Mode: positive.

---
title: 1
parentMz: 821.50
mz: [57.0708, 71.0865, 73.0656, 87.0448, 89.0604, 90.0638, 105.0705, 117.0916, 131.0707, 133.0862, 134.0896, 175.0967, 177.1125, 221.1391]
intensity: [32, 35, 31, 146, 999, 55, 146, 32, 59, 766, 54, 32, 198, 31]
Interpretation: Small ions: 133.0862 C6H13O3+, 131.0707 C6H11O3+, 105.0705 C8H9+, 89.0604 C4H9O2+, 87.0448 C4H7O2+. Often a marker: 133.0862 (polyethylene glycol unit), 89.0604 (polyethylene glycol unit); isomers are possible. No formula scored well. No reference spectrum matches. RT 1118 s.

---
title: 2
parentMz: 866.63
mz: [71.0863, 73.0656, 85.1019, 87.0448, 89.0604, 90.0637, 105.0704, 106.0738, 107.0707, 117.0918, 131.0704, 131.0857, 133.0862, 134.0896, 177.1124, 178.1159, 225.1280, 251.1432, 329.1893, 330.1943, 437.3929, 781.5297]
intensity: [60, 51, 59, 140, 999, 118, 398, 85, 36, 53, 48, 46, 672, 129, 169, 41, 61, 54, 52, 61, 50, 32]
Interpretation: Ion C42H90NO16+, likely [M+NH4]+ of C42H86O16; structure open. The selected precursor is its M+2 isotope peak. RT 1119 s.

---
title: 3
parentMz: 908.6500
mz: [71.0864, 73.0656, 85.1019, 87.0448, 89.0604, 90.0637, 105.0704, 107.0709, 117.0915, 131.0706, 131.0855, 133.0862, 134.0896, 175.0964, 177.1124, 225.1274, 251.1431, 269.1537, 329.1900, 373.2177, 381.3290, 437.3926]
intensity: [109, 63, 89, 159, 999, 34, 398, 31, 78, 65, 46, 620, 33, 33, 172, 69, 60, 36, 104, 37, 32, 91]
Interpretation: Small ions: 133.0862 C6H13O3+, 131.0706 C6H11O3+, 117.0915 C6H13O2+, 105.0704 C8H9+, 89.0604 C4H9O2+, 87.0448 C4H7O2+, 85.1019 C6H13+, 73.0656 C4H9O+, 71.0864 C5H11+. Often a marker: 133.0862 (polyethylene glycol unit), 89.0604 (polyethylene glycol unit); isomers are possible. No formula scored well. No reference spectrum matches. RT 1120 s.

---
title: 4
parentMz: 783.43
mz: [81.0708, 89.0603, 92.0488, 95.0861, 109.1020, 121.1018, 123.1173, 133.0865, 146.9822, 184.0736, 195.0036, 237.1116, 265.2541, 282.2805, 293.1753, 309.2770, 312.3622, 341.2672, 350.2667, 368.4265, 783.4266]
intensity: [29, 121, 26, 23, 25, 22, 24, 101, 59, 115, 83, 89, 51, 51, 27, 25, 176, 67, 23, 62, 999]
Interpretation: Small ions: 133.0865 C6H13O3+, 123.1173 C9H15+, 121.1018 C9H13+, 109.1020 C8H13+, 95.0861 C7H11+, 89.0603 C4H9O2+, 81.0708 C6H9+. Often a marker: 133.0865 (polyethylene glycol unit), 89.0603 (polyethylene glycol unit); isomers are possible. No formula scored well. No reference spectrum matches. RT 1121 s.

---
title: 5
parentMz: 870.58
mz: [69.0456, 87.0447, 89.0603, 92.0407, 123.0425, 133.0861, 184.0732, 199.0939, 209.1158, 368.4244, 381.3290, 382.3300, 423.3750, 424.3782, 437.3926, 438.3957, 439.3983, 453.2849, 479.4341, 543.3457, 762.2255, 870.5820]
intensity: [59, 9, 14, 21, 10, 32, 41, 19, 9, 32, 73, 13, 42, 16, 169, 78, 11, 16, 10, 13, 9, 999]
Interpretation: Small ions: 133.0861 C6H13O3+, 89.0603 C4H9O2+, 87.0447 C4H7O2+, 69.0456 C3H5N2+. Often a marker: 133.0861 (polyethylene glycol unit); isomers are possible. No formula scored well. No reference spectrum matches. RT 1121 s.

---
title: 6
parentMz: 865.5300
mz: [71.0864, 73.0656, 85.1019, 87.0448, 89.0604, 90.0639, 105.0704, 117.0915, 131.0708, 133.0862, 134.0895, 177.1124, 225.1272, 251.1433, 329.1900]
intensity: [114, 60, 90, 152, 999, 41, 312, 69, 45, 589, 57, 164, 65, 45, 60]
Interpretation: Small ions: 133.0862 C6H13O3+, 117.0915 C6H13O2+, 105.0704 C8H9+, 89.0604 C4H9O2+, 87.0448 C4H7O2+, 85.1019 C6H13+, 73.0656 C4H9O+, 71.0864 C5H11+. Often a marker: 133.0862 (polyethylene glycol unit), 89.0604 (polyethylene glycol unit); isomers are possible. No formula scored well. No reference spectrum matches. RT 1122 s.

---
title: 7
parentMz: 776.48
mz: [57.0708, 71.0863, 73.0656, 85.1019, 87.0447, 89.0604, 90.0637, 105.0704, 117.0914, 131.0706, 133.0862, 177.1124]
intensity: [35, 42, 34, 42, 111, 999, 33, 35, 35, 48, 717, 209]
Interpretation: Small ions: 133.0862 C6H13O3+, 89.0604 C4H9O2+, 87.0447 C4H7O2+. Often a marker: 133.0862 (polyethylene glycol unit), 89.0604 (polyethylene glycol unit); isomers are possible. No formula scored well. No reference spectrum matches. RT 1122 s.

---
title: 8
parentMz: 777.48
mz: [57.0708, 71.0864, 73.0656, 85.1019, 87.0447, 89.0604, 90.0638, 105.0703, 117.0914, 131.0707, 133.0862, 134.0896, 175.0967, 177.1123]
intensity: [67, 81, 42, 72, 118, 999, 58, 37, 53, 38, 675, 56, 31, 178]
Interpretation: Small ions: 133.0862 C6H13O3+, 117.0914 C6H13O2+, 89.0604 C4H9O2+, 87.0447 C4H7O2+, 85.1019 C6H13+, 71.0864 C5H11+, 57.0708 C4H9+. Often a marker: 133.0862 (polyethylene glycol unit), 89.0604 (polyethylene glycol unit); isomers are possible. No formula scored well. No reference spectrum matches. RT 1126 s.

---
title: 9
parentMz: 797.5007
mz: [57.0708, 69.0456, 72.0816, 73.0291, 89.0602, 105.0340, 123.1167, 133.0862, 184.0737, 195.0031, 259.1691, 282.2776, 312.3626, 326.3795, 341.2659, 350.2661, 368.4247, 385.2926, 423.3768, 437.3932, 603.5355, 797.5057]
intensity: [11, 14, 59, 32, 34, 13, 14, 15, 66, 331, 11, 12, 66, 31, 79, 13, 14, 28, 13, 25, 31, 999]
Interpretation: Small ions: 89.0602 C4H9O2+, 73.0291 C3H5O2+, 72.0816 C4H10N+. No formula scored well. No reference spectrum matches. RT 1127 s.

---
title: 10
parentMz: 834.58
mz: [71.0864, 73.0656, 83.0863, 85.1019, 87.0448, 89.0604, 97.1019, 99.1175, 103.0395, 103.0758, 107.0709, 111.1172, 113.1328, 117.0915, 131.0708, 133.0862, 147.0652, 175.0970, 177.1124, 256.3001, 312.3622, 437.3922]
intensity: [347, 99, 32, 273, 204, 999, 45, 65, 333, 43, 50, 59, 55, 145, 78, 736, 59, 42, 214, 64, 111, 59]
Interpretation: Small ions: 133.0862 C6H13O3+, 131.0708 C6H11O3+, 117.0915 C6H13O2+, 113.1328 C8H17+, 111.1172 C8H15+, 103.0395 C4H7O3+, 99.1175 C7H15+, 89.0604 C4H9O2+, 87.0448 C4H7O2+, 85.1019 C6H13+, 73.0656 C4H9O+, 71.0864 C5H11+. Often a marker: 133.0862 (polyethylene glycol unit), 89.0604 (polyethylene glycol unit); isomers are possible. No formula scored well. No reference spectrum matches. RT 1129 s.

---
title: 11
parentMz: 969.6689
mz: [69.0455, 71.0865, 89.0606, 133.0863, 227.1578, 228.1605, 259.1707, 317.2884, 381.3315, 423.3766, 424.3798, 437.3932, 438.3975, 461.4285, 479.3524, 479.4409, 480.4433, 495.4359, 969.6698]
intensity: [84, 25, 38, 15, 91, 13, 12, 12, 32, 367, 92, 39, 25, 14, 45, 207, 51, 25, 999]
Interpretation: Small ions: 89.0606 C4H9O2+, 71.0865 C5H11+, 69.0455 C3H5N2+. No formula scored well. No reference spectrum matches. RT 1129 s.

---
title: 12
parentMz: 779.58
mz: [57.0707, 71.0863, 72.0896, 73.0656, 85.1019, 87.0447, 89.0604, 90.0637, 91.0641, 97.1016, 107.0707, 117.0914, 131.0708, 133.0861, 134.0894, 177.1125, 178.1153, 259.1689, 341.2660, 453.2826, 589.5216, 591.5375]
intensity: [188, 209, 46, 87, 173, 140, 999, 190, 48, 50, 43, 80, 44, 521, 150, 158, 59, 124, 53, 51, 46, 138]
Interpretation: Small ions: 133.0861 C6H13O3+, 117.0914 C6H13O2+, 89.0604 C4H9O2+, 87.0447 C4H7O2+, 85.1019 C6H13+, 73.0656 C4H9O+, 71.0863 C5H11+, 57.0707 C4H9+. Often a marker: 133.0861 (polyethylene glycol unit), 89.0604 (polyethylene glycol unit); isomers are possible. No formula scored well. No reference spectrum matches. RT 1137 s.

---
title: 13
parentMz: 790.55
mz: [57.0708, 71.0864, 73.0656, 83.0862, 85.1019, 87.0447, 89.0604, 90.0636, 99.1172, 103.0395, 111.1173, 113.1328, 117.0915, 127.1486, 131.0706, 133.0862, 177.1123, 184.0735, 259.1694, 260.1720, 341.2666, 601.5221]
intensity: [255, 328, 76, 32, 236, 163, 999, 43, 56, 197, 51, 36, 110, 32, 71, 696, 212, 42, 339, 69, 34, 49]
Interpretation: Small ions: 133.0862 C6H13O3+, 131.0706 C6H11O3+, 117.0915 C6H13O2+, 111.1173 C8H15+, 103.0395 C4H7O3+, 99.1172 C7H15+, 89.0604 C4H9O2+, 87.0447 C4H7O2+, 85.1019 C6H13+, 73.0656 C4H9O+, 71.0864 C5H11+. Often a marker: 133.0862 (polyethylene glycol unit), 89.0604 (polyethylene glycol unit); isomers are possible. No formula scored well. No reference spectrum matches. RT 1139 s.

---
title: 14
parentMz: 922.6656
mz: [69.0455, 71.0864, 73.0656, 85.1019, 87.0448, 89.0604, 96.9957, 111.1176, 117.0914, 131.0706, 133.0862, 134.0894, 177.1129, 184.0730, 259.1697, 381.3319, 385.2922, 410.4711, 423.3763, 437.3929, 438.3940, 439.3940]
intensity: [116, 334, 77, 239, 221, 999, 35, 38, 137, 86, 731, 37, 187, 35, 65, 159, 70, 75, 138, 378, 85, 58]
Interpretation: Small ions: 133.0862 C6H13O3+, 131.0706 C6H11O3+, 117.0914 C6H13O2+, 89.0604 C4H9O2+, 87.0448 C4H7O2+, 85.1019 C6H13+, 73.0656 C4H9O+, 71.0864 C5H11+, 69.0455 C3H5N2+. Often a marker: 133.0862 (polyethylene glycol unit), 89.0604 (polyethylene glycol unit); isomers are possible. No formula scored well. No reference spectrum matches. RT 1140 s.

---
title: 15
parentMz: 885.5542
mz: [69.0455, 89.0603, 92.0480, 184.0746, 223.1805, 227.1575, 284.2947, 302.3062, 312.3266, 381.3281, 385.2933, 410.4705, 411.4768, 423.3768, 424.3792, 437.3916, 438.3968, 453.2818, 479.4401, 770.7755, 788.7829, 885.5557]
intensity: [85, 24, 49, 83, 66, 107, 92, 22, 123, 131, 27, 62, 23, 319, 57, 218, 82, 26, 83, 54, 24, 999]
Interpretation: Small ions: 89.0603 C4H9O2+, 69.0455 C3H5N2+. No formula scored well. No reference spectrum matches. RT 1140 s.

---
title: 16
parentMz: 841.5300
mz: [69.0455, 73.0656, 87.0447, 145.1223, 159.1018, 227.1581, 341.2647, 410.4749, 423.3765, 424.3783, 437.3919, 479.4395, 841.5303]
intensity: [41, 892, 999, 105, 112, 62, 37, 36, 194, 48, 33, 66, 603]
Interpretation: Small ions: 159.1018 C8H15O3+, 87.0447 C4H7O2+, 73.0656 C4H9O+. No formula scored well. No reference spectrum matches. RT 1142 s.

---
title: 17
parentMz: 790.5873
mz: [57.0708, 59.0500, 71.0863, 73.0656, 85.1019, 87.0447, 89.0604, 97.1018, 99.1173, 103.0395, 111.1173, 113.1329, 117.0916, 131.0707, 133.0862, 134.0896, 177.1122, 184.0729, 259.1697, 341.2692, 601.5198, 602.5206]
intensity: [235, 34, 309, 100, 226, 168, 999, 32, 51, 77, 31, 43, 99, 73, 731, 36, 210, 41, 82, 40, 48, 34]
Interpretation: Small ions: 133.0862 C6H13O3+, 131.0707 C6H11O3+, 117.0916 C6H13O2+, 103.0395 C4H7O3+, 99.1173 C7H15+, 89.0604 C4H9O2+, 87.0447 C4H7O2+, 85.1019 C6H13+, 73.0656 C4H9O+, 71.0863 C5H11+, 57.0708 C4H9+. Often a marker: 133.0862 (polyethylene glycol unit), 89.0604 (polyethylene glycol unit); isomers are possible. No formula scored well. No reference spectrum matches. RT 1143 s.

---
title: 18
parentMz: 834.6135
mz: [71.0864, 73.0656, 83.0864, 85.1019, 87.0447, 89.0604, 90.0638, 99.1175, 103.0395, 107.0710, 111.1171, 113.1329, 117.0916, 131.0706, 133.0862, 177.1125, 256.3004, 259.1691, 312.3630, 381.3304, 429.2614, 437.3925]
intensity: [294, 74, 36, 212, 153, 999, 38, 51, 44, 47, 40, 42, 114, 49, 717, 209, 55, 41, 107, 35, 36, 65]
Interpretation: Small ions: 133.0862 C6H13O3+, 117.0916 C6H13O2+, 99.1175 C7H15+, 89.0604 C4H9O2+, 87.0447 C4H7O2+, 85.1019 C6H13+, 73.0656 C4H9O+, 71.0864 C5H11+. Often a marker: 133.0862 (polyethylene glycol unit), 89.0604 (polyethylene glycol unit); isomers are possible. No formula scored well. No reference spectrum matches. RT 1144 s.

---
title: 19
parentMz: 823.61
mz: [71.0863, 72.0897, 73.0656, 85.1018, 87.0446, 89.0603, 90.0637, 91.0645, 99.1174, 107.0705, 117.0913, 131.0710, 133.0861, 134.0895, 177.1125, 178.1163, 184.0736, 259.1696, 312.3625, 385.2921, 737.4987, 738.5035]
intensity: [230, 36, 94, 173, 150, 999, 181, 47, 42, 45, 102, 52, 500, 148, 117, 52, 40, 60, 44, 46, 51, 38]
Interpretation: Small ions: 133.0861 C6H13O3+, 131.0710 C6H11O3+, 117.0913 C6H13O2+, 89.0603 C4H9O2+, 87.0446 C4H7O2+, 85.1018 C6H13+, 73.0656 C4H9O+, 71.0863 C5H11+. Often a marker: 133.0861 (polyethylene glycol unit), 89.0603 (polyethylene glycol unit); isomers are possible. No formula scored well. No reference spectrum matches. RT 1147 s.

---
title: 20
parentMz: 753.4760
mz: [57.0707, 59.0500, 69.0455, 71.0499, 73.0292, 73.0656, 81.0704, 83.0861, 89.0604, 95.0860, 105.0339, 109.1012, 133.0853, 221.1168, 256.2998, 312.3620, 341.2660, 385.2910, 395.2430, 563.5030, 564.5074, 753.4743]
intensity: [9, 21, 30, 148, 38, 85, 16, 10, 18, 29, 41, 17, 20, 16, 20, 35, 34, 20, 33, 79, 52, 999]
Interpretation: Small ions: 109.1012 C8H13+, 95.0860 C7H11+, 89.0604 C4H9O2+, 83.0861 C6H11+, 81.0704 C6H9+, 73.0656 C4H9O+, 73.0292 C3H5O2+, 71.0499 C4H7O+, 69.0455 C3H5N2+, 59.0500 C3H7O+, 57.0707 C4H9+. No formula scored well. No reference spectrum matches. RT 1148 s.

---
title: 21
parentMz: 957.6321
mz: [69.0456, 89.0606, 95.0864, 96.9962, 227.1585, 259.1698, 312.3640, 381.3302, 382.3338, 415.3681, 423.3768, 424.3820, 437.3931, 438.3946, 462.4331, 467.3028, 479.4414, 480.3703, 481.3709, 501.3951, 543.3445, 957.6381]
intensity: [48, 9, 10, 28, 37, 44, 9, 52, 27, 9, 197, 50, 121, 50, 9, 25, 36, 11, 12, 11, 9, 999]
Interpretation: Small ions: 95.0864 C7H11+, 69.0456 C3H5N2+. No formula scored well. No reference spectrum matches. RT 1149 s.

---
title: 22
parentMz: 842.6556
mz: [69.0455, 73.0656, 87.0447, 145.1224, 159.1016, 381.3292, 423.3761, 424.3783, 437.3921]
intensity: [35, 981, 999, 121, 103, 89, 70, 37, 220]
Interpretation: Small ions: 87.0447 C4H7O2+, 73.0656 C4H9O+. No formula scored well. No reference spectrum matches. RT 1152 s.

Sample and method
Organism or sample type: Nostoc punctiforme
Mass spectrometer: Q Exactive
Preparation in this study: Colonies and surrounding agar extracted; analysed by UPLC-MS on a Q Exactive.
Sample metadata: strain: ATCC 29133 (PCC 73102); genotype: pks2 knockout
Data set: Nostoc punctiforme ATCC 29133
Repository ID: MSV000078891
